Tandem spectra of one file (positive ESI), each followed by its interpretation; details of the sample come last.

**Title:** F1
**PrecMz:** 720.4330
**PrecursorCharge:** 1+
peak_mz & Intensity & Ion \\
86.097 & 106 & C5H12N+ \\
100.076 & 999 & C5H10NO+ \\
120.081 & 77 & C8H10N+ \\
154.123 & 52 & C9H16NO+ \\
155.107 & 34 &  \\
172.133 & 38 &  \\
233.165 & 31 &  \\
261.160 & 432 & C15H21N2O2+ \\
289.154 & 337 & C16H21N2O3+ \\
402.239 & 194 & C22H32N3O4+ \\
$$$$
[M+H]+ of C40H57N5O7; probably Carfilzomib, CC(C)CC(NC(=O)C(CCc1ccccc1)NC(=O)CN1CCOCC1)C(=O)NC(Cc1ccccc1)C(=O)NC(CC(C)C)C(=O)C1(C)CO1 or a near isomer. Class: Polypeptides. RT = 459 s.
Structure candidates for C40H57N5O7 [M+H]+, most likely first: Carfilzomib, CC(C)CC(NC(=O)C(CCc1ccccc1)NC(=O)CN1CCOCC1)C(=O)NC(Cc1ccccc1)C(=O)NC(CC(C)C)C(=O)C1(C)CO1, p=80% | not listed, p=20%

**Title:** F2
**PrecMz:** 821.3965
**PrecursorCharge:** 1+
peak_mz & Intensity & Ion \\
58.066 & 156 & C3H8N+ \\
70.066 & 412 & C4H8N+ \\
85.077 & 57 & C4H9N2+ \\
95.086 & 48 & C7H11+ \\
97.076 & 750 & C5H9N2+ \\
98.084 & 999 &  \\
99.092 & 573 & C5H11N2+ \\
100.076 & 58 & C5H10NO+ \\
101.108 & 429 & C5H13N2+ \\
151.075 & 54 & C9H11O2+ \\
297.051 & 50 & C15H9N2O5+ \\
299.066 & 47 & C15H11N2O5+ \\
380.124 & 98 & C20H18N3O5+ \\
397.151 & 195 &  \\
$$$$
Tentatively COC1C=COC2(C)Oc3c(C)c(O)c4c(c3C2=O)C(=O)C(C=NN2CCN(C)CC2)=C(NC(=O)C(C)=CC=CC(C)C(O)C(C)C(O)C(C)C(OC(C)=O)C1C)C4=O (C43H56N4O12, [M+H]+). Class: Naphthofurans. RT = 459 s.
Structure candidates for C43H56N4O12 [M+H]+, most likely first: COC1C=COC2(C)Oc3c(C)c(O)c4c(c3C2=O)C(=O)C(C=NN2CCN(C)CC2)=C(NC(=O)C(C)=CC=CC(C)C(O)C(C)C(O)C(C)C(OC(C)=O)C1C)C4=O, p=65% | not listed, p=35%

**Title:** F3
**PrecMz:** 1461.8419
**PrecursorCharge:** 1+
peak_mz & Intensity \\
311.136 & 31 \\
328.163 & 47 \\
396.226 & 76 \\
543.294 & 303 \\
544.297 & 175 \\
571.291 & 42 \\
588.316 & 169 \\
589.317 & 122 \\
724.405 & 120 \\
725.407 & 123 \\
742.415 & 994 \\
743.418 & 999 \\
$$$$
Tentative composition C80H114N10NaO14+. Some main peaks are unassigned, so the spectrum may be mixed. RT = 459 s

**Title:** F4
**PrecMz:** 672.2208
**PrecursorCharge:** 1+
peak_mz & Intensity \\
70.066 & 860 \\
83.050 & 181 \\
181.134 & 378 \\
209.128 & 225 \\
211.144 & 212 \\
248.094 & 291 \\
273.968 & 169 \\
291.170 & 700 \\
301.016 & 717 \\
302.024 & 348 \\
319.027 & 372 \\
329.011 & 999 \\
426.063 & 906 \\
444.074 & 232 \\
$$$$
Ion C32H41BrN5O6+, likely [M+H]+ of C32H40BrN5O6; structure open. The selected precursor is its M+2 isotope peak. RT = 460 s

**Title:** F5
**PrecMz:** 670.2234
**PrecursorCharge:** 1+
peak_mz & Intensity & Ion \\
70.066 & 733 & C4H8N+ \\
83.050 & 151 & C5H7O+ \\
181.134 & 337 & C10H17N2O+ \\
209.128 & 238 & C11H17N2O2+ \\
211.144 & 222 & C11H19N2O2+ \\
248.095 & 295 & C16H12N2O+• \\
271.970 & 171 & C13H7BrNO+ \\
291.170 & 757 & C16H23N2O3+ \\
299.018 & 726 & C15H12BrN2+ \\
300.026 & 384 &  \\
317.028 & 408 & C15H14BrN2O+ \\
327.013 & 999 & C16H12BrN2O+ \\
424.066 & 920 & C21H19BrN3O2+ \\
442.076 & 236 & C21H21BrN3O3+ \\
$$$$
[M+H]+ of C32H40BrN5O6; a weak lead is CC(C)CC1C(=O)N2CCCC2C2(O)OC(NC(=O)C3(O)C=C4c5cccc6[nH]c(Br)c(c56)CC4N(C)C3)(C(C)C)C(=O)N12 or something close to it. RT = 460 s.
Structure candidates for C32H40BrN5O6 [M+H]+, most likely first: CC(C)CC1C(=O)N2CCCC2C2(O)OC(NC(=O)C3(O)C=C4c5cccc6[nH]c(Br)c(c56)CC4N(C)C3)(C(C)C)C(=O)N12, p=26% | CCC(C)C1C(=O)N2CCCC2C2(O)OC(NC(=O)C3(O)C=C4c5cccc6[nH]c(Br)c(c56)CC4N(C)C3)(C(C)C)C(=O)N12 (in silico), p=6% | not listed, p=68%

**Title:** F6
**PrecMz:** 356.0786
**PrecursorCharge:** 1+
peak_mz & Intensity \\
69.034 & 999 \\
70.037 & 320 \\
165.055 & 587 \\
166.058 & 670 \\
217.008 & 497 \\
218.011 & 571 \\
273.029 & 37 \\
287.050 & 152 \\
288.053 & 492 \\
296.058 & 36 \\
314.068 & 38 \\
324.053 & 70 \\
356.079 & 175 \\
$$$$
Likely metal adduct ion. RT = 461 s

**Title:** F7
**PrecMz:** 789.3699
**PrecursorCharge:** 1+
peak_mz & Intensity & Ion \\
56.050 & 169 & C3H6N+ \\
58.066 & 187 & C3H8N+ \\
70.066 & 524 & C4H8N+ \\
85.076 & 95 & C4H9N2+ \\
97.076 & 822 & C5H9N2+ \\
98.084 & 999 &  \\
99.092 & 725 & C5H11N2+ \\
101.108 & 528 & C5H13N2+ \\
114.103 & 144 & C5H12N3+ \\
299.067 & 75 & C15H11N2O5+ \\
380.124 & 139 & C20H18N3O5+ \\
397.150 & 195 & C19H25O9+ \\
437.032 & 89 &  \\
455.041 & 76 &  \\
$$$$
Ion C42H53N4O11+, likely [M+H]+ of C42H52N4O11; structure open. RT = 462 s.
Structure candidates for C42H52N4O11 [M+H]+, most likely first: CC(=O)OC1C(C)CC=COC2(C)Oc3c(C)c(O)c4c(c3C2=O)C(=O)C(C=NN2CCN(C)CC2)=C(NC(=O)C(C)=CC=CC(C)C(O)C(C)C(=O)C1C)C4=O (in silico), p=11% | not listed, p=89%

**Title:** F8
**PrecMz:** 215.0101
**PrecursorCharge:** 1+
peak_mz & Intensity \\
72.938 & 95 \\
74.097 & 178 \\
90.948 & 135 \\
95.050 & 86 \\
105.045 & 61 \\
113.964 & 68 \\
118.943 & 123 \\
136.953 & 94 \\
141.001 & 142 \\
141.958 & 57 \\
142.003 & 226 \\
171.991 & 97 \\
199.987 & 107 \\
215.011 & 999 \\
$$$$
Fragments with one fitting formula: 105.045 C6H5N2+, 95.050 C6H7O+. RT = 463 s

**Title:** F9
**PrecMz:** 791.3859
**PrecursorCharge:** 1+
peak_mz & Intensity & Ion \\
93.070 & 268 & C7H9+ \\
95.050 & 263 & C6H7O+ \\
95.086 & 831 & C7H11+ \\
101.108 & 294 & C5H13N2+ \\
107.086 & 583 & C8H11+ \\
109.065 & 294 & C7H9O+ \\
123.081 & 740 & C8H11O+ \\
135.081 & 274 & C9H11O+ \\
145.101 & 322 & C11H13+ \\
151.075 & 999 & C9H11O2+ \\
161.096 & 265 & C11H13O+ \\
163.112 & 728 & C11H15O+ \\
179.107 & 225 & C11H15O2+ \\
191.107 & 247 & C12H15O2+ \\
$$$$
[M+H]+ of C42H54N4O11; a weak lead is COC1C=COC2(C)Oc3c(C)c(O)c4c(O)c(c5c(c4c3C2=O)=NC2(CCNCC2)N=5)NC(=O)C(C)=CC=CC(C)C(O)C(C)C(O)C(C)C(OC(C)=O)C1C or something close to it. RT = 465 s

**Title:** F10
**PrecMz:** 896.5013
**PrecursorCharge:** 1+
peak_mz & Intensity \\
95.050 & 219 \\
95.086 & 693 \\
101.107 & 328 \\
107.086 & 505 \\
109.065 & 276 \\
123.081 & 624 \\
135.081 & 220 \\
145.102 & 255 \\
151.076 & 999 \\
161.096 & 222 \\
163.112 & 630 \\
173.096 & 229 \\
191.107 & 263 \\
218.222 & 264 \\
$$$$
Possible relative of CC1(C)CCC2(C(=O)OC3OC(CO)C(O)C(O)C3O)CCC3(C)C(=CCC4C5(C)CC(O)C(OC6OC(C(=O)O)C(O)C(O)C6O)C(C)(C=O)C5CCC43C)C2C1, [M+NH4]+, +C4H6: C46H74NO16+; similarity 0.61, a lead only. Fragments with one fitting formula: 163.112 C11H15O+, 151.076 C9H11O2+, 145.102 C11H13+, 135.081 C9H11O+, 123.081 C8H11O+, 109.065 C7H9O+, 107.086 C8H11+, 101.107 C5H13N2+, 95.086 C7H11+, 95.050 C6H7O+. RT = 465 s

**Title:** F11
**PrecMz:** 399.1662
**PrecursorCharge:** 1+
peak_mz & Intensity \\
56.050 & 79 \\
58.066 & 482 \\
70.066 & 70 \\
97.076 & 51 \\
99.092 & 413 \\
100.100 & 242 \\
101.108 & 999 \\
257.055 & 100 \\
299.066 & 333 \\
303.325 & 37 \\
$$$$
Fragments with one fitting formula: 101.108 C5H13N2+, 99.092 C5H11N2+, 97.076 C5H9N2+, 70.066 C4H8N+. RT = 465 s

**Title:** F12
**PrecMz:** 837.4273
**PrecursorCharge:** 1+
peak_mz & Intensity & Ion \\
58.066 & 999 & C3H8N+ \\
71.074 & 80 &  \\
72.081 & 183 & C4H10N+ \\
97.076 & 92 & C5H9N2+ \\
99.092 & 167 & C5H11N2+ \\
113.107 & 334 & C6H13N2+ \\
115.123 & 184 & C6H15N2+ \\
217.975 & 243 &  \\
303.327 & 78 &  \\
413.181 & 112 & C20H29O9+ \\
745.370 & 51 & C42H53N2O10+ \\
777.382 & 65 &  \\
805.394 & 267 &  \\
837.429 & 439 & C44H61N4O12+ precursor \\
$$$$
[M+H]+ of C44H60N4O12; a weak lead is COC1C=COC2(C)Oc3c(C)c(O)c4c(O)c(c(C=NN5CCCN(C)CC5)c(O)c4c3C2=O)NC(=O)C(C)=CC=CC(C)C(O)C(C)C(O)C(C)C(OC(C)=O)C1C or something close to it. RT = 465 s.
Structure candidates for C44H60N4O12 [M+H]+, most likely first: Rifametane, CCN(CC)C(C)=NN=Cc1c2c(O)c3c(O)c(C)c4c(c3c1O)C(=O)C(C)(OC=CC(OC)C(C)C(OC(C)=O)C(C)C(O)C(C)C(O)C(C)C=CC=C(C)C(=O)N2)O4, p=24% | CCN1CCN(N=Cc2c3c(O)c4c(O)c(C)c5c(c4c2O)C(=O)C(C)(OC=CC(OC)C(C)C(OC(C)=O)C(C)C(O)C(C)C(O)C(C)C=CC=C(C)C(=O)N3)O5)CC1, p=23% | COC1C=COC2(C)Oc3c(C)c(O)c4c(O)c(c(C=NN5CCCN(C)CC5)c(O)c4c3C2=O)NC(=O)C(C)=CC=CC(C)C(O)C(C)C(O)C(C)C(OC(C)=O)C1C, p=7% | not listed, p=46%

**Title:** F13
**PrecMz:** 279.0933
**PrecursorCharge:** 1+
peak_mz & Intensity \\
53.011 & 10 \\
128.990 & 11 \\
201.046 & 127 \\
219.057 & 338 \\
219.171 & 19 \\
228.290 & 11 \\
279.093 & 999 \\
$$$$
Tentatively Triphenylphosphine oxide, O=P(c1ccccc1)(c1ccccc1)c1ccccc1 (C18H15OP, [M+H]+). RT = 467 s

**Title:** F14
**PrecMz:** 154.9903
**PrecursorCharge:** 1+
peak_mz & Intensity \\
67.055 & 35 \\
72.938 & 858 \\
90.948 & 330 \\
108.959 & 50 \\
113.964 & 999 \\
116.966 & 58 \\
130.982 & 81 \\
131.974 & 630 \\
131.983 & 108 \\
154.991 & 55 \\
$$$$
Likely inorganic or metal-containing ion. RT = 468 s

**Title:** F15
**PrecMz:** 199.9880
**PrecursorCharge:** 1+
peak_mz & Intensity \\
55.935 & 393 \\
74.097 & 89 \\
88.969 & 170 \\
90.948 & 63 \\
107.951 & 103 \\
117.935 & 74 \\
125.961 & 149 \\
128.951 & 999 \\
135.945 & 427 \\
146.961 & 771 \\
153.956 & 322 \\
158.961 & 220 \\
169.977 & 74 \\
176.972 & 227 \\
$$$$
Likely inorganic or metal-containing ion. RT = 469 s

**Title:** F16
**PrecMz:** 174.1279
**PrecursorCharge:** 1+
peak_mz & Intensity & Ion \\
105.935 & 23 &  \\
118.065 & 77 & C8H8N+ \\
128.951 & 19 &  \\
129.953 & 28 &  \\
132.081 & 229 & C9H10N+ \\
144.081 & 28 & C10H10N+ \\
145.089 & 48 & C10H11N+• \\
146.079 & 28 &  \\
146.106 & 20 &  \\
147.964 & 23 &  \\
148.977 & 46 &  \\
158.097 & 20 & C11H12N+ \\
159.104 & 47 & C11H13N+• \\
174.128 & 999 & C12H16N+ precursor \\
$$$$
Likely 2,2,4-Trimethyl-1,2-dihydroquinoline, CC1=CC(C)(C)Nc2ccccc21 (C12H15N, [M+H]+). Class: Quinolines and derivatives. RT = 471 s.
Structure candidates for C12H15N [M+H]+, most likely first: 2,2,4-Trimethyl-1,2-dihydroquinoline, CC1=CC(C)(C)Nc2ccccc21, p=89% | not listed, p=11%

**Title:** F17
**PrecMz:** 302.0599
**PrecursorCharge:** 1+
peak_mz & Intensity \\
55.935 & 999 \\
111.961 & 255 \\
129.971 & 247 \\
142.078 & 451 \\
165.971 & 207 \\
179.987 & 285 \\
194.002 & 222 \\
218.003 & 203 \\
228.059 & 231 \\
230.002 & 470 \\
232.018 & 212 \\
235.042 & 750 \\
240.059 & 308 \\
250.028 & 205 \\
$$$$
Likely iron adduct ion: FeC15H18O3+. RT = 472 s

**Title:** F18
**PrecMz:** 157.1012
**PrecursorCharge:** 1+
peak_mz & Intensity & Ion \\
53.940 & 55 &  \\
74.938 & 177 &  \\
92.949 & 71 &  \\
115.964 & 373 &  \\
125.003 & 27 &  \\
126.956 & 47 &  \\
128.062 & 62 &  \\
129.070 & 309 & C10H9+ \\
133.951 & 29 &  \\
133.975 & 175 &  \\
141.070 & 44 & C11H9+ \\
142.078 & 831 & C11H10+• \\
144.966 & 43 &  \\
157.101 & 999 & C12H13+ precursor \\
$$$$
Tentative composition C12H13+. RT = 474 s

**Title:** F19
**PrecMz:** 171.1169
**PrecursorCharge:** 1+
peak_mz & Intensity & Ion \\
55.055 & 95 & C4H7+ \\
72.045 & 672 &  \\
83.086 & 227 & C6H11+ \\
89.071 & 786 &  \\
100.112 & 53 &  \\
126.955 & 47 &  \\
128.062 & 241 & C10H8+• \\
129.070 & 197 & C10H9+ \\
142.078 & 67 &  \\
142.146 & 66 &  \\
143.086 & 770 & C11H11+ \\
148.977 & 80 &  \\
156.094 & 261 & C12H12+• \\
171.117 & 999 & C13H15+ precursor \\
$$$$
Composition C13H15+; not identified further. A better scan would help confirm this. RT = 474 s

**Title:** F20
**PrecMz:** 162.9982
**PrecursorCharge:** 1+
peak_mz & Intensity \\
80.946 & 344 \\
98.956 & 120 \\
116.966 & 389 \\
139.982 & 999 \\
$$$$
Likely inorganic or metal-containing ion. RT = 475 s

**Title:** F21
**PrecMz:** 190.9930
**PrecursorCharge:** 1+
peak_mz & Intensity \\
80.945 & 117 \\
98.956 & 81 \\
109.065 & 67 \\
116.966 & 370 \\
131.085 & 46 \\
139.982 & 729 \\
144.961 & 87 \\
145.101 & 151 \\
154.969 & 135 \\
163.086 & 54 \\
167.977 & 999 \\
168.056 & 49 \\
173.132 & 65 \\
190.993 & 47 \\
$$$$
Likely inorganic or metal-containing ion. RT = 477 s

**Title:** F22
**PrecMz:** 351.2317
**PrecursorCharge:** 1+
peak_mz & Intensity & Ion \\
81.071 & 222 & C6H9+ \\
93.070 & 168 & C7H9+ \\
95.086 & 193 & C7H11+ \\
105.070 & 191 & C8H9+ \\
107.086 & 147 & C8H11+ \\
109.102 & 162 & C8H13+ \\
119.086 & 131 & C9H11+ \\
135.117 & 300 & C10H15+ \\
147.117 & 145 & C11H15+ \\
159.117 & 136 & C12H15+ \\
161.132 & 234 & C12H17+ \\
217.959 & 204 &  \\
333.221 & 141 & C24H29O+ \\
351.231 & 999 & C24H31O2+ precursor \\
$$$$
Tentatively Bufalin, CC12CCC(O)CC1CCC1C2CCC2(C)C(c3ccc(=O)oc3)CCC12O (C24H34O4, [M+H-2H2O]+). RT = 478 s.
Structure candidates, most likely first: Bufalin, CC12CCC(O)CC1CCC1C2CCC2(C)C(c3ccc(=O)oc3)CCC12O as [M+H-2H2O]+, p=51% | CC12CCC3C(CCC4CC(O)CCC43C)C1CC=C2c1ccc(=O)oc1 as [M+H-H2O]+, p=21% | CC12CCC(O)CC1CCC1C2CCC2(C)C3CCC12OC=C3C=CC(=O)O as [M+H-2H2O]+, p=7% | CC12CCC(O)CC1CCC1C2CCC2(C)C1CC(O)C2c1ccc(=O)oc1 as [M+H-2H2O]+, p=5% | not listed, p=16%

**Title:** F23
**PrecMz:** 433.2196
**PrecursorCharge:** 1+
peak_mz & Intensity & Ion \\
71.086 & 55 & C5H11+ \\
85.102 & 37 & C6H13+ \\
149.024 & 52 & C8H5O3+ \\
172.895 & 28 &  \\
303.308 & 31 &  \\
303.344 & 51 &  \\
305.135 & 54 & C15H22NaO5+ \\
361.843 & 32 &  \\
373.198 & 397 & C20H30NaO5+ \\
433.220 & 999 & C22H34NaO7+ precursor \\
$$$$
Tentatively Forskolin, C=CC1(C)CC(=O)C2(O)C(C)(O1)C(OC(C)=O)C(O)C1C(C)(C)CCC(O)C12C (C22H34O7, [M+Na]+). Class: Prenol lipids. RT = 479 s.
Structure candidates for C22H34O7 [M+Na]+, most likely first: Forskolin, C=CC1(C)CC(=O)C2(O)C(C)(O1)C(OC(C)=O)C(O)C1C(C)(C)CCC(O)C12C, p=64% | Isoforskolin, C=CC1(C)CC(=O)C2(O)C(C)(O1)C(O)C(OC(C)=O)C1C(C)(C)CCC(O)C12C, p=15% | not listed, p=21%

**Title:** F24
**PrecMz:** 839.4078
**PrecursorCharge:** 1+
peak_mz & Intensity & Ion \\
70.066 & 170 & C4H8N+ \\
83.061 & 58 & C4H7N2+ \\
85.076 & 41 & C4H9N2+ \\
97.076 & 423 & C5H9N2+ \\
98.084 & 999 &  \\
99.092 & 698 & C5H11N2+ \\
100.100 & 86 &  \\
101.108 & 254 & C5H13N2+ \\
114.103 & 59 & C5H12N3+ \\
123.081 & 41 & C8H11O+ \\
299.067 & 49 & C15H11N2O5+ \\
300.073 & 133 &  \\
398.158 & 260 &  \\
807.387 & 59 &  \\
$$$$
[M+H]+ of C43H58N4O13; a weak lead is COC1C=COC2(C)Oc3c(C)c(O)c4c(O)c(c(C=NN5CCN(C)CC5)c(O)c4c3C2=O)NC(=O)C(CO)=CC=CC(C)C(O)C(C)C(O)C(C)C(OC(C)=O)C1C or something close to it. Class: Naphthofurans. RT = 481 s

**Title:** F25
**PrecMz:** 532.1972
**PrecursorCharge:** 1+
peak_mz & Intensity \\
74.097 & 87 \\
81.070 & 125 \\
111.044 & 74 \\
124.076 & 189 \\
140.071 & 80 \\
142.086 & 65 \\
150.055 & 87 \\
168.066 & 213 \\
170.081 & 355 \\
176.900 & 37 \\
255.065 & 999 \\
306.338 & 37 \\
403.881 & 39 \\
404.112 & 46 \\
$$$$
Candidate ion formulas, none certain: C30H30NO8+ (score 0.68, explains 78%). If right, neutral C30H29NO8, [M+H]+. Under C30H30NO8+: main product ions: 255.065 C15H11O4+, 170.081 C8H12NO3+, 168.066 C8H10NO3+, 150.055 C8H8NO2+, 142.086 C7H12NO2+, 140.071 C7H10NO2+, 124.076 C7H10NO+, 111.044 C6H7O2+, 81.070 C6H9+, 74.097 C4H12N+. RT = 484 s

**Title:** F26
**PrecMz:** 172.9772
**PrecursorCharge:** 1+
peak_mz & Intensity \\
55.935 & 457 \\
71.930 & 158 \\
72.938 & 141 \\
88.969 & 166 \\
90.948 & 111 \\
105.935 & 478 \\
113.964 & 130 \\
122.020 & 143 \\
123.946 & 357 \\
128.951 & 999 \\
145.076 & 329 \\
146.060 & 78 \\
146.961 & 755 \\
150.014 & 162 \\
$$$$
Likely inorganic or metal-containing ion. RT = 486 s

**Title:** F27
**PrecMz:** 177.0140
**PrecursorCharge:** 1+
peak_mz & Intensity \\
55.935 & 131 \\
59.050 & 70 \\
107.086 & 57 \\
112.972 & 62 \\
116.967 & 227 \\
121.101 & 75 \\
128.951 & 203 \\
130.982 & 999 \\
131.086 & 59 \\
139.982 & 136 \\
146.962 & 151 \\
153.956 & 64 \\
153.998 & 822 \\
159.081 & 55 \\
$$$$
Likely inorganic or metal-containing ion. RT = 489 s

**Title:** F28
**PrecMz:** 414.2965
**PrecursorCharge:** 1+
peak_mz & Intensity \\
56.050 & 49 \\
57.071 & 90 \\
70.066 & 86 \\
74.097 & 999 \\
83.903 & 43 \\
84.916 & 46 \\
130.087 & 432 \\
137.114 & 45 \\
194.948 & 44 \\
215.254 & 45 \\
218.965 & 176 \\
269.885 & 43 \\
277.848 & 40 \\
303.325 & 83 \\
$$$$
Candidate ion formulas, none certain: C21H40N3O5+ (score 0.15, explains 36%). Fragments with one fitting formula: 130.087 C6H12NO2+, 74.097 C4H12N+. RT = 490 s

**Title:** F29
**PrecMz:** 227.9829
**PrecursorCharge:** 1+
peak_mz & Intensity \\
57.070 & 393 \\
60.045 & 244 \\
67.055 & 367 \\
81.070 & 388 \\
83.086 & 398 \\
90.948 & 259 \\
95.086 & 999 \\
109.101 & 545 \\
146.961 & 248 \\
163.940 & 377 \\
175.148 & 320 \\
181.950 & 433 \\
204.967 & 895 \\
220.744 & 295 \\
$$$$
Likely iron adduct ion: FeC6H8N2O4+. RT = 492 s

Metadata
Acquired on: Q Exactive HF
Preparation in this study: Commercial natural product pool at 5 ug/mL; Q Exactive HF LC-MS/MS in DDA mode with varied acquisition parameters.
Run details: material: commercial natural products pool; dose: 5 ug/mL; method: DDA, Top 10
Data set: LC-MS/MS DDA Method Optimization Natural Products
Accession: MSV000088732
